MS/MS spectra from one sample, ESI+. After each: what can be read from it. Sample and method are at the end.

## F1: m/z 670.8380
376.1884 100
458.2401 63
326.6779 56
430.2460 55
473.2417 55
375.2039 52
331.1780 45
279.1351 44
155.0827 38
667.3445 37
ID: Formula: undetermined. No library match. Observed at 3.9 min.

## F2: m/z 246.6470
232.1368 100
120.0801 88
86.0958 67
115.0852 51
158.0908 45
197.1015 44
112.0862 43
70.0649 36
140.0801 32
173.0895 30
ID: Formula: undetermined. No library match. Observed at 2.8 min.

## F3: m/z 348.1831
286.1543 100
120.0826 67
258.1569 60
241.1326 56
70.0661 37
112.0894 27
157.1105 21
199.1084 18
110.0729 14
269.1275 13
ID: Low-mass fragments fit 70.0661 C4H8N+. Possible markers: 70.0661 (proline immonium). Formula: undetermined. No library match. Observed at 3.6 min.

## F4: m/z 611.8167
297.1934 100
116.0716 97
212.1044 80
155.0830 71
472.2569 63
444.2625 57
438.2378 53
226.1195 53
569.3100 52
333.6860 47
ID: Low-mass fragments fit 116.0716 C5H10NO2+. Formula: undetermined. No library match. Observed at 3.8 min.

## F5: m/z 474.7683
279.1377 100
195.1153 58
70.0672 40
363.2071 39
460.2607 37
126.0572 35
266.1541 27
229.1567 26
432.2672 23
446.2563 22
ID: Formula: undetermined. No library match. Observed at 3.4 min.

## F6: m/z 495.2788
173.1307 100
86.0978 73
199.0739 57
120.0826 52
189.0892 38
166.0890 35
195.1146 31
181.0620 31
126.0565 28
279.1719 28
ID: Low-mass fragments fit 126.0565 C6H8NO2+, 86.0978 C5H12N+. Possible markers: 86.0978 (leucine or isoleucine immonium). Formula: undetermined. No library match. Observed at 3.6 min.

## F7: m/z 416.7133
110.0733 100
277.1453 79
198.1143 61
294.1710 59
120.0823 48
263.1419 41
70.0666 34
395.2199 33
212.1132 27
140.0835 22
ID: Low-mass fragments fit 120.0823 C8H10N+, 70.0666 C4H8N+. Possible markers: 120.0823 (phenylalanine immonium), 70.0666 (proline immonium). Formula: undetermined. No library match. Observed at 3.4 min.

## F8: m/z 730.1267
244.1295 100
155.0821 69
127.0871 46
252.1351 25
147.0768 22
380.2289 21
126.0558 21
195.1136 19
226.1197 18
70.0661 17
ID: Low-mass fragments fit 70.0661 C4H8N+. Possible markers: 70.0661 (proline immonium). Formula: undetermined. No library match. Observed at 2.9 min.

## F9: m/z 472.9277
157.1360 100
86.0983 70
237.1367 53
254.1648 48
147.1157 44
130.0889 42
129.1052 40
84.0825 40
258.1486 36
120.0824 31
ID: Low-mass fragments fit 120.0824 C8H10N+. Possible markers: 120.0824 (phenylalanine immonium). Formula: undetermined. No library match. Observed at 3.3 min.

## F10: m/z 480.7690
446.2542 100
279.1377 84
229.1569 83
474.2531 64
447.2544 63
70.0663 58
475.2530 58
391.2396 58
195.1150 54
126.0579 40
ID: Low-mass fragments fit 70.0663 C4H8N+. Possible markers: 70.0663 (proline immonium). Formula: undetermined. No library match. Observed at 3.4 min.

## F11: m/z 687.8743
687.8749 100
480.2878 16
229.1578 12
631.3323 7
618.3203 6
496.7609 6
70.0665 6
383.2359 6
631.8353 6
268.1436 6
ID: Low-mass fragments fit 70.0665 C4H8N+. Possible markers: 70.0665 (proline immonium). Formula: undetermined. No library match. Observed at 3.5 min.

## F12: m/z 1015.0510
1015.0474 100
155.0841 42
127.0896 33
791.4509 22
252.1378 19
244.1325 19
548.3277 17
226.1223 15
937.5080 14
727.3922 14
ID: Formula: undetermined. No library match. Observed at 3.2 min.

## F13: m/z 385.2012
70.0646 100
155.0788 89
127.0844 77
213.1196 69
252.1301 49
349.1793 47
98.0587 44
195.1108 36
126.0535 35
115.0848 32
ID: Neutral losses: 2 H2O to 349.1793. Low-mass fragments fit 70.0646 C4H8N+. Possible markers: 70.0646 (proline immonium). Formula: undetermined. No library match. Observed at 2.8 min.

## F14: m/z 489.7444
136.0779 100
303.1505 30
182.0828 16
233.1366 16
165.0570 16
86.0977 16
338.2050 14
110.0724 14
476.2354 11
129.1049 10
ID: Low-mass fragments fit 86.0977 C5H12N+. Possible markers: 86.0977 (leucine or isoleucine immonium). Formula: undetermined. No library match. Observed at 3.2 min.

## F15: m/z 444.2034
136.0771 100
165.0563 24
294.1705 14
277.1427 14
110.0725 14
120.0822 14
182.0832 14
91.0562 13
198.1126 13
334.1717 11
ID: Low-mass fragments fit 136.0771 C8H10NO+, 120.0822 C8H10N+. Possible markers: 136.0771 (tyrosine immonium). Formula: undetermined. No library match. Observed at 3.7 min.

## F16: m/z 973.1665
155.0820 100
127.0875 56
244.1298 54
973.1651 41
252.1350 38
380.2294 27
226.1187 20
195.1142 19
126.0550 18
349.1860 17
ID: Formula: undetermined. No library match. Observed at 2.9 min.

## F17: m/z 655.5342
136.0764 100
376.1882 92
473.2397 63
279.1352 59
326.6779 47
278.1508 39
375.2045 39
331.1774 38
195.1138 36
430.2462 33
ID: Formula: undetermined. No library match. Observed at 3.9 min.

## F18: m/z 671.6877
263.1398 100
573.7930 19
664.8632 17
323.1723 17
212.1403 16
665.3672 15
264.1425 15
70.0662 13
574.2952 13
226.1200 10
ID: Low-mass fragments fit 70.0662 C4H8N+. Formula: undetermined. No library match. Observed at 3.9 min.

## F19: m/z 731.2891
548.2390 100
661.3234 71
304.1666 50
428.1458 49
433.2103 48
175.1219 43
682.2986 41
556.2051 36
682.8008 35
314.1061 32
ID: Formula: undetermined. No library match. Observed at 3.1 min.

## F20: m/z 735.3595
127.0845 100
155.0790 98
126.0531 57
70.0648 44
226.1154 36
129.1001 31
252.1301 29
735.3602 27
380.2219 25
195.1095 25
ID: Low-mass fragments fit 70.0648 C4H8N+. Possible markers: 70.0648 (proline immonium). Formula: undetermined. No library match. Observed at 2.8 min.

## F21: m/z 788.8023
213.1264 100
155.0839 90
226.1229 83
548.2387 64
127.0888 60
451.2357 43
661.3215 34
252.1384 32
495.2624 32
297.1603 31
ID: Formula: undetermined. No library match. Observed at 3.1 min.

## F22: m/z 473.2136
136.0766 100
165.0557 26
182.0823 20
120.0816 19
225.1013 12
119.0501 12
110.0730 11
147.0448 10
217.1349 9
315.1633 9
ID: Low-mass fragments fit 120.0816 C8H10N+. Possible markers: 120.0816 (phenylalanine immonium). Formula candidates: C21H33N2O10+ 0.08. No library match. Observed at 3.7 min.

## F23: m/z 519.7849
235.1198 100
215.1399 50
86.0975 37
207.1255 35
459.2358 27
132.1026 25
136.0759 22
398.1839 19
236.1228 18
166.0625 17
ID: Low-mass fragments fit 86.0975 C5H12N+. Possible markers: 86.0975 (leucine or isoleucine immonium). Formula: undetermined. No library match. Observed at 3.9 min.

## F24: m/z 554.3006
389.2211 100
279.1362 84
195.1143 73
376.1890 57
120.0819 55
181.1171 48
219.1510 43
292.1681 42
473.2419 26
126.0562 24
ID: Low-mass fragments fit 126.0562 C6H8NO2+, 120.0819 C8H10N+. Possible markers: 120.0819 (phenylalanine immonium). Formula: undetermined. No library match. Observed at 3.7 min.

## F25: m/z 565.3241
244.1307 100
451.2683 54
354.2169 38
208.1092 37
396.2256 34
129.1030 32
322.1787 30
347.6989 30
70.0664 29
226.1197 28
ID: Low-mass fragments fit 70.0664 C4H8N+. Possible markers: 70.0664 (proline immonium). Formula: undetermined. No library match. Observed at 2.9 min.

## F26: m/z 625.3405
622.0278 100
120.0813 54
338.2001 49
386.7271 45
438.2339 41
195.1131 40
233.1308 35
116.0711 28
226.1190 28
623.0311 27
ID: Low-mass fragments fit 120.0813 C8H10N+, 116.0711 C5H10NO2+. Possible markers: 120.0813 (phenylalanine immonium). Formula: undetermined. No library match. Observed at 4.0 min.

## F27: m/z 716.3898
298.1803 100
496.2455 93
280.1695 88 C19H22NO+
500.3133 77
383.1608 75
514.2562 65
185.0947 65
167.0840 63
365.1502 61
627.3408 57 C28H47N6O10+
ID: C31H54N7O12+; most likely C31H53N7O12 as [M+H]+. No structure assigned. Estimated probability 0.82. Observed at 3.4 min.

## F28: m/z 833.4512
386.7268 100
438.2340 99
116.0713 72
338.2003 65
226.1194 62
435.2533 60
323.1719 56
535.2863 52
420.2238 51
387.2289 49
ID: Low-mass fragments fit 116.0713 C5H10NO2+. Formula: undetermined. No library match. Observed at 4.0 min.

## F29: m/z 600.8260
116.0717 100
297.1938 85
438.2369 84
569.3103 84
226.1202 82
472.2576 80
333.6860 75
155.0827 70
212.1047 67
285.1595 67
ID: Low-mass fragments fit 116.0717 C5H10NO2+. Formula: undetermined. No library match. Observed at 3.8 min.

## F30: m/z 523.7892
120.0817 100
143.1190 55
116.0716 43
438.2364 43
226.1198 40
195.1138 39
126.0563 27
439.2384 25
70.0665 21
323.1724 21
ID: Low-mass fragments fit 126.0563 C6H8NO2+, 120.0817 C8H10N+, 116.0716 C5H10NO2+, 70.0665 C4H8N+. Possible markers: 120.0817 (phenylalanine immonium), 70.0665 (proline immonium). Formula: undetermined. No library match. Observed at 3.8 min.

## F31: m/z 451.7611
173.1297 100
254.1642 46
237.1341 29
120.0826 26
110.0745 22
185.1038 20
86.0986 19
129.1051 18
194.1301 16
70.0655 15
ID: Low-mass fragments fit 70.0655 C4H8N+. Formula: undetermined. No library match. Observed at 3.7 min.

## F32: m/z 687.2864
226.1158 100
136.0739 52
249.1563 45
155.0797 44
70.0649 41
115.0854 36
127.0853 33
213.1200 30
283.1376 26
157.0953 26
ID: Low-mass fragments fit 70.0649 C4H8N+. Possible markers: 70.0649 (proline immonium). Formula: undetermined. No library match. Observed at 3.0 min.

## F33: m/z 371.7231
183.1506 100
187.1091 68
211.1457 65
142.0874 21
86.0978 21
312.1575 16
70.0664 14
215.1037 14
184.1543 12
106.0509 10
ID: Low-mass fragments fit 86.0978 C5H12N+, 70.0664 C4H8N+. Possible markers: 86.0978 (leucine or isoleucine immonium). Formula: undetermined. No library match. Observed at 3.7 min.

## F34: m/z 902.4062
244.1304 100
136.0762 59 C8H10NO+
193.0980 39 C10H13N2O2+
278.1140 38
389.1833 30
221.0924 27 C11H13N2O3+
147.0769 21 C5H11N2O3+
233.1292 19 C13H17N2O2+
245.1335 18
261.1241 16 C14H17N2O3+
ID: Ion formula probably C44H56N9O12+. Estimated probability 0.58. Observed at 3.9 min.

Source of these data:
Sample origin: Homo sapiens
Acquired on: maXis
Material: saliva
Time: time point 7
Extract: methanol
Title: SEED - Saliva Metabolomics
